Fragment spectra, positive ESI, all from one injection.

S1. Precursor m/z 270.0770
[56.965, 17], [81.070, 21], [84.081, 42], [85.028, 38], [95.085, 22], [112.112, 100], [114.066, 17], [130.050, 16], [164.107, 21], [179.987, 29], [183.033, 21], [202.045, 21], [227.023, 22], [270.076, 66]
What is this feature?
Fragments with one fitting formula: 130.050 C5H8NO3+, 114.066 C4H8N3O+, 85.028 C4H5O2+, 84.081 C5H10N+. Collision energy 30.

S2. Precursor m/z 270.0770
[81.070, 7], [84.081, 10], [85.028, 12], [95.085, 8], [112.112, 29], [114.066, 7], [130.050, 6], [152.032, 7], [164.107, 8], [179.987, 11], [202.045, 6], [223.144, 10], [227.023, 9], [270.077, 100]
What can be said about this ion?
Fragments with one fitting formula: 130.050 C5H8NO3+, 114.066 C4H8N3O+, 85.028 C4H5O2+, 84.081 C5H10N+. Collision energy 25.

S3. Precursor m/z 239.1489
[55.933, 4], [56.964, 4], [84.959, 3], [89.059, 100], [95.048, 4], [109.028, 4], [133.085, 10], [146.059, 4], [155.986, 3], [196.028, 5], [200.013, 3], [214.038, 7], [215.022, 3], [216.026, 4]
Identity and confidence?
Best ion formula, uncertain: C10H23O6+. Collision energy 30.
Peak formulas, by exact mass: 89.059 C4H9O2+ | 133.085 C6H13O3+
Chance of each structure for C10H22O6 [M+H]+: pentaethylene glycol, OCCOCCOCCOCCOCCO, p=0.40 | not listed, p=0.60

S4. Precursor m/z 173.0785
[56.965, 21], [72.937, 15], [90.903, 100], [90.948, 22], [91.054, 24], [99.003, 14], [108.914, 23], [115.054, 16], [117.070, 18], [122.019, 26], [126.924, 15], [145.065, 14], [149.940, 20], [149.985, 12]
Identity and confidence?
No confident match or formula. Collision energy 40.

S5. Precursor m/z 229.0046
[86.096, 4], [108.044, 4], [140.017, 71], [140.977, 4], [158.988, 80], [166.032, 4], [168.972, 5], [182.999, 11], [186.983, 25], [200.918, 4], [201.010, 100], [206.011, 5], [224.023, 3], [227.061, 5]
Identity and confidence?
Mass differences fit CO to 201.010, CH2O2 to 182.999. Collision energy 20.

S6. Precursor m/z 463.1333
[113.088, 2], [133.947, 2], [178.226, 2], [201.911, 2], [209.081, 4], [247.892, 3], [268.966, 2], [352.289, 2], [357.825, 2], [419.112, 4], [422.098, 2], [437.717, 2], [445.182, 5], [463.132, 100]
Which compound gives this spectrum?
Best ion formula, uncertain: C19H24N2NaO10+. A better scan would help confirm this. Collision energy 10.

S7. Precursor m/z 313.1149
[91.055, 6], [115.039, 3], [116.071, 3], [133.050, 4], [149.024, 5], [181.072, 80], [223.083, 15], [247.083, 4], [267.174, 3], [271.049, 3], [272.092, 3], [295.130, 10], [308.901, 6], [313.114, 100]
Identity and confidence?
Best ion formula, uncertain: C12H17N4O6+. Collision energy 15.
Peak formulas, by exact mass: 91.055 C7H7+ | 115.039 C5H7O3+ | 133.050 C5H9O4+ | 149.024 C8H5O3+ | 181.072 C7H9N4O2+ | 223.083 C9H11N4O3+ (C3H6O3 lost) | 247.083 C11H11N4O3+ (CH6O3 lost) | 313.114 precursor

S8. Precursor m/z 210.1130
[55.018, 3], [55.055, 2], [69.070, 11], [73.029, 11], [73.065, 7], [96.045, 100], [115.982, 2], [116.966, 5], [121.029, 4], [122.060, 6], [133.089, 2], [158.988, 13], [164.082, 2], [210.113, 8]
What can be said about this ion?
Best ion formula, uncertain: C11H16NO3+. Collision energy 40.
Peak formulas, by exact mass: 69.070 C5H9+ | 73.029 C3H5O2+ | 73.065 C4H9O+ | 96.045 C5H6NO+ | 122.060 C7H8NO+ (C4H8O2 lost) | 210.113 precursor
Chance of each structure for C11H15NO3 [M+H]+: 6-(4-oxo-1-pyridinyl)hexanoic acid, O=C(O)CCCCCn1ccc(=O)cc1, p=0.11 | 6-pyridin-3-yloxyhexanoic acid, O=C(O)CCCCCOc1cccnc1, p=0.05 | not listed, p=0.84

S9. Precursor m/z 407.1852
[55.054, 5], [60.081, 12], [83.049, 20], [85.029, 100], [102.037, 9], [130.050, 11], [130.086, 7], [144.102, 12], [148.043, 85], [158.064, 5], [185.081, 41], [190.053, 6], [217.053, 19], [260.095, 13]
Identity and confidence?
Ranked ion formulas (unconfirmed): C17H31N2O7S+ 0.63. Assuming C17H31N2O7S+: assigned ions: 260.095 C11H18NO4S+, 217.053 C9H13O4S+, 190.053 C7H12NO3S+, 185.081 C9H13O4+, 158.064 C7H12NOS+, 148.043 C5H10NO2S+, 144.102 C7H14NO2+, 130.086 C6H12NO2+, 130.050 C5H8NO3+, 102.037 C4H8NS+, 85.029 C4H5O2+, 83.049 C5H7O+, 60.081 C3H10N+, 55.054 C4H7+. Collision energy 40.

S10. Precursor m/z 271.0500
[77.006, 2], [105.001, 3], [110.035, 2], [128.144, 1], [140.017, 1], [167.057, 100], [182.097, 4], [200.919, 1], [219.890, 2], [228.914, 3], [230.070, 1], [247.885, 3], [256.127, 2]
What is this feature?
Likely siloxane background ion. Collision energy 25.

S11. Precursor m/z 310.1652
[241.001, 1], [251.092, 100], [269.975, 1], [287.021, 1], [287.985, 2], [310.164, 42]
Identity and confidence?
Best ion formula, uncertain: C16H24NO5+. Collision energy 15.
Peak formulas, by exact mass: 251.092 C13H15O5+ (C3H9N lost) | 310.164 precursor

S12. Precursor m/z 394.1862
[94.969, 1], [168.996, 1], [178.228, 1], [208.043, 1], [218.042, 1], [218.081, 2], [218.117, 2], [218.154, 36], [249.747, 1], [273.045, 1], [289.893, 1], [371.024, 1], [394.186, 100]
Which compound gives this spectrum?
Ion C20H28NO7+, likely [M+H]+ of C20H27NO7; structure open. Collision energy 15.
Peak formulas, by exact mass: 218.081 C12H12NO3+ | 218.117 C13H16NO2+ | 218.154 C14H20NO+ | 394.186 precursor

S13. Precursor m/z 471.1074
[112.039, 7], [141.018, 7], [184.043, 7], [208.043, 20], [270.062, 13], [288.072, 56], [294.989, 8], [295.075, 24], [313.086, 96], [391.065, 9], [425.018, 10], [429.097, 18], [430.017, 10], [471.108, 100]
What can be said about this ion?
Best ion formula, uncertain: C19H23N2O10S+. Collision energy 15.
Peak formulas, by exact mass: 112.039 C5H6NO2+ | 141.018 C6H5O4+ | 184.043 C8H10NO2S+ | 208.043 C10H10NO2S+ | 270.062 C11H12NO7+ | 288.072 C11H14NO8+ | 295.075 C13H15N2O4S+ | 313.086 C13H17N2O5S+ | 429.097 C17H21N2O9S+ (C2H2O lost) | 471.108 precursor

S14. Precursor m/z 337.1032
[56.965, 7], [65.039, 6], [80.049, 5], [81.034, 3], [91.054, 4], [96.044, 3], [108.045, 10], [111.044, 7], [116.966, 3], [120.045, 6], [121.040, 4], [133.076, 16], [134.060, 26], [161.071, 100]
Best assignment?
Ion C15H17N2O7+, likely [M+H]+ of C15H16N2O7; structure open. Collision energy 80.
Peak formulas, by exact mass: 65.039 C5H5+ | 80.049 C5H6N+ | 108.045 C6H6NO+ | 111.044 C6H7O2+ | 120.045 C7H6NO+ | 133.076 C8H9N2+ | 134.060 C8H8NO+ | 161.071 C9H9N2O+
Chance of each structure for C15H16N2O7 [M+H]+: O=C(O)C1OC(Oc2ccc(-n3cccn3)cc2)C(O)C(O)C1O (in silico), p=0.10 | not listed, p=0.90

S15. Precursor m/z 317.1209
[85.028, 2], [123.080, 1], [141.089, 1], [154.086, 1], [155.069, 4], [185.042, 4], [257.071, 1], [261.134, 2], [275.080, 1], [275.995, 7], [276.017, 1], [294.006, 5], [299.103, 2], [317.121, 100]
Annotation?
Best ion formula, uncertain: C12H22NaO8+. A better scan would help confirm this. Collision energy 15.

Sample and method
Source given for the study: Homo sapiens
Title: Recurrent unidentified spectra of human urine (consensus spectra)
